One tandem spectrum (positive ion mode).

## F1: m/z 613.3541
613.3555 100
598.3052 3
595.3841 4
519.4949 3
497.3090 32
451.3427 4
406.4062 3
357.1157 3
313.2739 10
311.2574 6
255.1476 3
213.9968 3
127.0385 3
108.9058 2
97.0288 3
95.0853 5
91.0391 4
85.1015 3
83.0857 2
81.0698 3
By mass alone: 97.0288 C5H5O2+, 95.0853 C7H11+, 91.0391 C3H7O3+, 85.1015 C6H13+, 83.0857 C6H11+, 81.0698 C6H9+. It comes off at 5.9 min.

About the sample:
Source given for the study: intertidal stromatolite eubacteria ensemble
Mass spectrometer: Q Exactive
Preparation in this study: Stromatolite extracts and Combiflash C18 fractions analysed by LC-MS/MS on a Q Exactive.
Run details: setting: intertidal pool
Study: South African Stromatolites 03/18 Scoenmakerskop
